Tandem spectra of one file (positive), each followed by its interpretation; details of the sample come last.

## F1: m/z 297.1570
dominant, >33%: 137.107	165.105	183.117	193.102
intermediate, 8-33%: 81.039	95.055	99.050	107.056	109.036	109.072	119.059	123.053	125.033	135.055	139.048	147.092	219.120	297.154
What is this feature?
Low-mass fragments fit 147.092 C9H11N2+, 137.107 C8H13N2+. Observed at 3.6 min.

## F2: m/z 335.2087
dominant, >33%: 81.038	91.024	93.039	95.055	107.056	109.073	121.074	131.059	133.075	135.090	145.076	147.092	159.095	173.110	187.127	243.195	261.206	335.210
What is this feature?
Low-mass fragments fit 147.092 C9H11N2+, 145.076 C9H9N2+, 133.075 C8H9N2+. Observed at 4.6 min.

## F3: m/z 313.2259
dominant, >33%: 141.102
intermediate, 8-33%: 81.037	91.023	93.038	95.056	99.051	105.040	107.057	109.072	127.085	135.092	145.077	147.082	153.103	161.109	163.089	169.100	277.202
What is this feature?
Low-mass fragments fit 153.103 C8H13N2O+, 135.092 C8H11N2+. Observed at 4.1 min.

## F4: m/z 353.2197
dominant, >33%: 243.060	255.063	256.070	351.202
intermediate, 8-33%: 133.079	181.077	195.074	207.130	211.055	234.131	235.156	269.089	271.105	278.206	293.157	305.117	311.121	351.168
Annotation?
Ion formula probably C20H30N2NaO2+. A better scan would help confirm this. Some main peaks are unassigned, so the spectrum may be mixed. Observed at 3.9 min.

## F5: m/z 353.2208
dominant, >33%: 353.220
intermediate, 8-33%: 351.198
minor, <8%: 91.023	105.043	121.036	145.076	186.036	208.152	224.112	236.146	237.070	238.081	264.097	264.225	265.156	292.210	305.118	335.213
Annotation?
Ion formula probably C20H30N2NaO2+. A better scan would help confirm this. Observed at 3.8 min.

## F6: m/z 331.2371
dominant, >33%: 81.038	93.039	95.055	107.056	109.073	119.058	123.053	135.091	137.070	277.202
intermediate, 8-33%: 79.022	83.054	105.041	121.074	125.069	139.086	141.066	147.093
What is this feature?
Low-mass fragments fit 141.066 C6H9N2O2+, 135.091 C8H11N2+. Observed at 4.2 min.

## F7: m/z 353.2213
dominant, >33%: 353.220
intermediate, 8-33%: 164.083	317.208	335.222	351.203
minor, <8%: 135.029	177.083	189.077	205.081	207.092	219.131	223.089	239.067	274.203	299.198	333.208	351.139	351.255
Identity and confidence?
Ion formula probably C20H30N2NaO2+. A better scan would help confirm this. Observed at 4.0 min.

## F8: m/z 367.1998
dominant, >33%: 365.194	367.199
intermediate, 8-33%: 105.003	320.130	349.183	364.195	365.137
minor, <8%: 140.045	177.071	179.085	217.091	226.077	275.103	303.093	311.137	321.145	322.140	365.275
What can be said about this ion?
Mass differences fit C2H7N to 322.140, C4H8 to 311.137. Low-mass fragments fit 140.045 C5H6N3O2+. Observed at 3.9 min.

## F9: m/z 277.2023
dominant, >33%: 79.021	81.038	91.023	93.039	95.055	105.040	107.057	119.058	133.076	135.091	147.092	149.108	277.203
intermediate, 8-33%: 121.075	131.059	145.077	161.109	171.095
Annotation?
Low-mass fragments fit 147.092 C9H11N2+, 133.076 C8H9N2+. Observed at 4.2 min.

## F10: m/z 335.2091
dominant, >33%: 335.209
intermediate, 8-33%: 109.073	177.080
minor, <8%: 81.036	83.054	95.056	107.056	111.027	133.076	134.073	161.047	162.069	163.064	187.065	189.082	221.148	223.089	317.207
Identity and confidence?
Low-mass fragments fit 133.076 C8H9N2+. Observed at 4.4 min.

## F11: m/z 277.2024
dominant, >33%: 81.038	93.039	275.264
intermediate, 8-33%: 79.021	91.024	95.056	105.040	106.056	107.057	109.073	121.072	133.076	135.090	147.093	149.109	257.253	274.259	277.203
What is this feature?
Low-mass fragments fit 133.076 C8H9N2+. Observed at 4.2 min.

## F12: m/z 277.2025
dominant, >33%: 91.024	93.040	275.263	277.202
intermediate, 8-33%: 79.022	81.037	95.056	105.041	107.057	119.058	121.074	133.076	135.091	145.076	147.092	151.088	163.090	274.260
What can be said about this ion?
Low-mass fragments fit 145.076 C9H9N2+, 135.091 C8H11N2+, 133.076 C8H9N2+. Observed at 4.2 min.

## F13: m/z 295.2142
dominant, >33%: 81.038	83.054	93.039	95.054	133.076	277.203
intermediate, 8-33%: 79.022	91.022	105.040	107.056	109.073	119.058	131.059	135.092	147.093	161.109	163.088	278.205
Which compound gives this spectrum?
Mass differences fit H2O to 277.203. Low-mass fragments fit 135.092 C8H11N2+, 133.076 C8H9N2+. Observed at 4.1 min.

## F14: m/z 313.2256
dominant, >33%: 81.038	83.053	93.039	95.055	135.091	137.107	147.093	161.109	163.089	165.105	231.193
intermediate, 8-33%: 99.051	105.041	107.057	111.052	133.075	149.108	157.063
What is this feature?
Low-mass fragments fit 137.107 C8H13N2+, 135.091 C8H11N2+, 133.075 C8H9N2+. Observed at 4.6 min.

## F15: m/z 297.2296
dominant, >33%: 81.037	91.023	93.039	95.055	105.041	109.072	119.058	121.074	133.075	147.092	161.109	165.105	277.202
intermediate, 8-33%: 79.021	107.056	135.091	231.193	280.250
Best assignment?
No annotation. Observed at 4.6 min.

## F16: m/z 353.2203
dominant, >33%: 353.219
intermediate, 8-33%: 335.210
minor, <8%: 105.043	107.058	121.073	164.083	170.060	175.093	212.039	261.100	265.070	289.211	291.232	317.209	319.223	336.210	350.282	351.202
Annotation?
Ion formula probably C20H30N2NaO2+. A better scan would help confirm this. Observed at 4.1 min.

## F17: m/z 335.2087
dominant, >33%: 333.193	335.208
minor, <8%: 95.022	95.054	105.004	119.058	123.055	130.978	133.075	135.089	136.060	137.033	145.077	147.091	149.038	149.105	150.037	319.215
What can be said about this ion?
Formula candidates: C17H27N4O3+ (54% of fragment height). Observed at 4.7 min.

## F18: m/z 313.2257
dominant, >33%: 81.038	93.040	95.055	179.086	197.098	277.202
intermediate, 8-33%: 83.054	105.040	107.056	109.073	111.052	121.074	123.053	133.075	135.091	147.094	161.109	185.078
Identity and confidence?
Unknown. Observed at 4.7 min.

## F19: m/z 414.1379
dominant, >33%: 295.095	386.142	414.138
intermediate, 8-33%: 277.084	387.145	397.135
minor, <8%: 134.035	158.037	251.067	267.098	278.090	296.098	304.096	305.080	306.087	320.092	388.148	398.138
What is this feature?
Mass differences fit CO to 386.142. Formula candidates: C18H23F2N3O4P+ (84% of fragment height). If right, neutral C18H22F2N3O4P, [M+H]+. Observed at 3.7 min.

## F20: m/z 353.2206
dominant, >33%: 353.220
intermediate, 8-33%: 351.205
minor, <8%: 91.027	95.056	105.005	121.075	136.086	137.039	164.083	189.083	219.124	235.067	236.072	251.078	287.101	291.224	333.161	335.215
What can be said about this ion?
Ion formula probably C20H30N2NaO2+. A better scan would help confirm this. Observed at 4.0 min.

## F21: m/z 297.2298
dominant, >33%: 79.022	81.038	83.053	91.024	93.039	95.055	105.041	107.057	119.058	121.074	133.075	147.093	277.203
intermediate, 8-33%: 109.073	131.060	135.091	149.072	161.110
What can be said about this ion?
Low-mass fragments fit 135.091 C8H11N2+, 133.075 C8H9N2+. Observed at 4.5 min.

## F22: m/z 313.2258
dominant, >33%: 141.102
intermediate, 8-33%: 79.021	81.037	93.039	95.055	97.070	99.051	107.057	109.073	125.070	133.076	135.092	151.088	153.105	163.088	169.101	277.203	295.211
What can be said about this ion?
Low-mass fragments fit 169.101 C13H13+, 135.092 C8H11N2+, 133.076 C8H9N2+. Observed at 4.1 min.

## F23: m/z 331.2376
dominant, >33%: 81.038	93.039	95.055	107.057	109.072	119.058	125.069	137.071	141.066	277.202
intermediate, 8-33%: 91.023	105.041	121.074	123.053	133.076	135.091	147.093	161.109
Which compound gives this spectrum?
Low-mass fragments fit 141.066 C6H9N2O2+, 135.091 C8H11N2+, 133.076 C8H9N2+. Observed at 4.2 min.

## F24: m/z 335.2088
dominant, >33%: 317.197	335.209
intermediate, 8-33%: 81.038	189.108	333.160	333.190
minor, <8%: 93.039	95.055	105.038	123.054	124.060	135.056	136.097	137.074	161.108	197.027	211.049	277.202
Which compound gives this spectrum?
Mass differences fit H2O to 317.197. Low-mass fragments fit 161.108 C10H13N2+, 136.097 C5H14NO3+. Observed at 4.2 min.

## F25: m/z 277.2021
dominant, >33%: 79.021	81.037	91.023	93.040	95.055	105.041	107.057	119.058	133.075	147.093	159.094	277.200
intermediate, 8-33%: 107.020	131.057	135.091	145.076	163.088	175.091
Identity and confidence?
Low-mass fragments fit 145.076 C9H9N2+, 135.091 C8H11N2+. Observed at 4.4 min.

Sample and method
Organism: Chlorophyllum olivieri
Mass spectrometer: impact HD
Run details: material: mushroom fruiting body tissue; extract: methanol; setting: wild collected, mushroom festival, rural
Title: Mount Pisgah Mushrooms 2019 Samples
Accession: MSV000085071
